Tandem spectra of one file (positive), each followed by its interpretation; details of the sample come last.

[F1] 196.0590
(196.0603, 100)(C9H10NO4+ precursor) (178.0483, 85)(C9H8NO3+ (H2O lost)) (136.0375, 57)(C7H6NO2+ (C2H4O2 lost)) (108.0440, 10)(C6H6NO+ (C3H4O3 lost)) (179.0510, 7) (152.0695, 6)(C8H10NO2+ (CO2 lost)) (154.0484, 5)(C7H8NO3+ (C2H2O lost)) (89.0571, 4) (137.0413, 3) (109.0402, 3) (133.0870, 2) (181.0461, 2) (109.0637, 2) (155.0548, 2) (163.0729, 2) (172.0612, 2) (131.9474, 2) (150.0582, 2) (178.0071, 2) (191.1198, 2)
Annotation: Likely N-Acetyl Mesalazine, CC(=O)Nc1ccc(O)c(C(=O)O)c1 (C9H9NO4, [M+H]+). Class: Benzene and substituted derivatives. RT = 1.1 min.
Chance of each structure for C9H9NO4 [M+H]+: N-Acetyl Mesalazine, CC(=O)Nc1ccc(O)c(C(=O)O)c1 (0.78); none of these (0.22)

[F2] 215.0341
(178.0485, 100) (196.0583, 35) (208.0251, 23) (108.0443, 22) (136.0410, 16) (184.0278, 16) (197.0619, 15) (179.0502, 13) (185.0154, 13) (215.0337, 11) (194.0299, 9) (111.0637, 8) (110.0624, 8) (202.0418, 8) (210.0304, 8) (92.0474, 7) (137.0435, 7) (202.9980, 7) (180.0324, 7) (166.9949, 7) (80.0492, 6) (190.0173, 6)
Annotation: Low-mass fragments fit 108.0443 C6H6NO+, 80.0492 C5H6N+. No formula scored well. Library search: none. RT = 0.9 min

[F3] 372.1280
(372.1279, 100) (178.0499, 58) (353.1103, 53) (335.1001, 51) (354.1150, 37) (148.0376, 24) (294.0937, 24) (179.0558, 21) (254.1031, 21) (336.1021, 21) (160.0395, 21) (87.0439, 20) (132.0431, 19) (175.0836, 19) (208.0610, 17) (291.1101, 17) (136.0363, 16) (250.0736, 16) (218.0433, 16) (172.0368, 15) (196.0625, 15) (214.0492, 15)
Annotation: Precursor loses H2O to 354.1150. Low-mass fragments fit 87.0439 C4H7O2+. No formula scored well. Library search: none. RT = 0.8 min

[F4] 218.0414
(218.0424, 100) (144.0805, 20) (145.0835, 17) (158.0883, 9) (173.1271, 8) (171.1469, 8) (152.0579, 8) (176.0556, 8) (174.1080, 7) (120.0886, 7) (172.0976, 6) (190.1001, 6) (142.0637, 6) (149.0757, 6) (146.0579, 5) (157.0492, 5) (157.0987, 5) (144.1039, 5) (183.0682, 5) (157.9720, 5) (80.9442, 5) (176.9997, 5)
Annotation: Composition C9H9NNaO4+; not identified further. Another ion of the same compound would help confirm this. RT = 0.6 min

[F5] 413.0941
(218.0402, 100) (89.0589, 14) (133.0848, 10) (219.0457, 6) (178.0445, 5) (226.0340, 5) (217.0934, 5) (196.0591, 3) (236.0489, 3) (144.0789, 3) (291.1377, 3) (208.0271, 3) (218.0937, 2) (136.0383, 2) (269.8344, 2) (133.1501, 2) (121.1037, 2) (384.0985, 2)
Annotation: Low-mass fragments fit 89.0589 C4H9O2+. Ranked ion formulas (unconfirmed): C16H21N4O5S2+, score 0.09. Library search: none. RT = 0.7 min

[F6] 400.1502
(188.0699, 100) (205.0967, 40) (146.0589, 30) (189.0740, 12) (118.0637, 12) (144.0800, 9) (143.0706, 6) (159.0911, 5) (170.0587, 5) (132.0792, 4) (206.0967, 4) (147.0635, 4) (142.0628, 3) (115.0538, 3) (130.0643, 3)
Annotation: Low-mass fragments fit 144.0800 C10H10N+, 118.0637 C8H8N+. No formula scored well. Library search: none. RT = 0.6 min

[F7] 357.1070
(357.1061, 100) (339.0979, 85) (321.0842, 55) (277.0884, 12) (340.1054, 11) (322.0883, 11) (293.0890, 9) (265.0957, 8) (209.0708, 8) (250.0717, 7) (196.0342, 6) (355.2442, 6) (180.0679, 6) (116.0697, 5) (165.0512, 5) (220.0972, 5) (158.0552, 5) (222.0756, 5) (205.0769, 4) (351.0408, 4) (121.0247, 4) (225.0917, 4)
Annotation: Likely formula C18H16N2O6 ([M+H]+, ion C18H17N2O6+). RT = 0.9 min

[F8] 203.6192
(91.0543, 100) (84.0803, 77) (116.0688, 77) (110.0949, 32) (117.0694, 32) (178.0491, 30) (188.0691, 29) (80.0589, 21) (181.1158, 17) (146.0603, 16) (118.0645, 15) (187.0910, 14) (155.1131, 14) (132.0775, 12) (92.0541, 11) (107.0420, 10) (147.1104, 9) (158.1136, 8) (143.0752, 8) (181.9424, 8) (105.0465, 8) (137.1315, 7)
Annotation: No formula scored well. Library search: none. RT = 0.7 min

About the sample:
Source: Homo sapiens
MS platform: maXis
Study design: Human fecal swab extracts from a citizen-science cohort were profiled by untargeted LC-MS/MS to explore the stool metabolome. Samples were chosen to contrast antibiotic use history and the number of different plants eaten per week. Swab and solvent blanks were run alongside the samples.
Extract: 90% ethanol
Material: feces (swab extract)
Project: AMG 500 09202016
MassIVE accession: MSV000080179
